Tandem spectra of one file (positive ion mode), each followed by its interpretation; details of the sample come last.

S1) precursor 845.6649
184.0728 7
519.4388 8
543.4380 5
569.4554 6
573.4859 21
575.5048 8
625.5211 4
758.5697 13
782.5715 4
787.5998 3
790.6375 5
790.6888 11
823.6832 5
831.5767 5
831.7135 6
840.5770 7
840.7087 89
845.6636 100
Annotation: Ion formula C53H90NaO6+; adduct and structure open. This ion alone may not settle the call. Retention time: 9.7 min.

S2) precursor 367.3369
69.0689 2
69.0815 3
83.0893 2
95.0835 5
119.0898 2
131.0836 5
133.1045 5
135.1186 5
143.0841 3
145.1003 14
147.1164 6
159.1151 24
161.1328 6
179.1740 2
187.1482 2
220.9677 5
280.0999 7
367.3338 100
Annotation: Ion formula probably C27H43+. This scan alone may not settle the call. Retention time: 9.8 min.

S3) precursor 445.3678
131.0854 6 C10H11+
135.1166 6 C10H15+
137.0585 15
139.0760 9 C8H11O2+
145.0994 8
149.1366 6
159.1145 7
173.1372 10
247.2422 5 C18H31+
280.0965 15
289.2983 7
307.3049 9
319.2355 6
367.3342 100 C27H43+ (loss of C2H6O3)
417.3714 5 C28H49O2+ (loss of CO)
427.3637 11
428.3704 25
445.3668 93 C29H49O3+ (precursor)
Annotation: Likely formula C29H48O3 ([M+H]+, ion C29H49O3+). Class: Steroids and steroid derivatives. Confidence 0.84. Retention time: 9.8 min.
Chance of each structure for C29H48O3 [M+H]+: CC(=O)OC1CCC2(C)C(=CC(O)C3C2CCC2(C)C(C(C)CCCC(C)C)CCC32)C1 (22%) | 19-Hydroxycholest-5-en-3-yl acetate, CC(=O)OC1CCC2(CO)C(=CCC3C2CCC2(C)C(C(C)CCCC(C)C)CCC32)C1 (6%) | CC(=O)OC1CC2=CCC3C4CCC(C(C)CCCC(C)C)C4(C)CCC3C2(C)C(O)C1 (4%) | CC(=O)OC1CC2=CCC3C(CCC4(C)C(C(C)CCCC(C)C)CCC34)C2(C)CC1O (3%) | none of these (65%)

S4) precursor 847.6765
337.2742 1
543.4412 1
545.4531 16 C33H62NaO4+
547.4703 9
569.4524 1
571.4711 9
573.4835 4 C35H66NaO4+
597.4868 5
599.5013 7
601.5170 2
711.5637 3
760.5831 2
807.6829 1
825.6961 6
842.5901 1
842.7205 42
847.6785 100 C53H92NaO6+ (precursor)
Annotation: Ion formula probably C53H92NaO6+. Class: Glycerolipids. Confidence 0.80. Retention time: 9.8 min.

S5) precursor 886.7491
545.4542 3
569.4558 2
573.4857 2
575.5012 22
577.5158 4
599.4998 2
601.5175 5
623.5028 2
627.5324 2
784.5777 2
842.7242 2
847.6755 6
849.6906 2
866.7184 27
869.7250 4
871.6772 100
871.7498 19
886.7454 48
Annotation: Ion formula C55H100NO7+; adduct and structure open. This scan alone may not settle the call. Some main peaks are unassigned, so the spectrum may be mixed. Retention time: 9.8 min.

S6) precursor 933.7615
59.0620 2
337.2708 2
547.4700 4
571.4703 18
573.4875 11
577.5152 3
593.5139 2
595.4701 7
597.4835 6 C34H65N2O6+
619.5291 4
621.4888 6 C41H65O4+
623.5001 3
625.5131 3
871.6785 3
875.7115 9 C57H95O6+ (loss of C2H6N2)
886.7147 2
892.7366 100 C57H98NO6+ (loss of C2H3N)
933.7656 27 C59H101N2O6+ (precursor)
Annotation: Ion formula probably C59H101N2O6+. This ion alone may not settle the call. Confidence 0.78. Retention time: 9.8 min.

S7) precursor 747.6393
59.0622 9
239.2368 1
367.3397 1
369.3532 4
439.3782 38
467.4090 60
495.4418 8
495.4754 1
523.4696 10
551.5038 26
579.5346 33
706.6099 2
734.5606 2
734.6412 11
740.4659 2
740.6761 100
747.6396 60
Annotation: Ion formula C49H83N2O3+; adduct and structure open. This ion alone may not settle the call. Retention time: 9.8 min.

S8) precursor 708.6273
161.1309 3
175.1453 4
243.2119 4
257.2239 5
321.3150 4
338.3421 21 C22H44NO+
360.3498 7 C21H46NO3+
369.3496 98 C27H45+
370.3521 12
371.3560 9
383.3297 31 C27H43O+
387.3644 4 C27H47O+
616.1741 30
640.6278 20
658.6481 47
673.5913 16 C47H77O2+ (loss of H2O + NH3)
675.6697 6
708.6259 100 C47H82NO3+ (precursor)
Annotation: Ion formula probably C47H82NO3+. Confidence 0.77. Retention time: 9.9 min.

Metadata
Species: Mus musculus
Material: plasma
Time: 10 months
Treatment: maternal Mediterranean diet plus BPA
Dataset: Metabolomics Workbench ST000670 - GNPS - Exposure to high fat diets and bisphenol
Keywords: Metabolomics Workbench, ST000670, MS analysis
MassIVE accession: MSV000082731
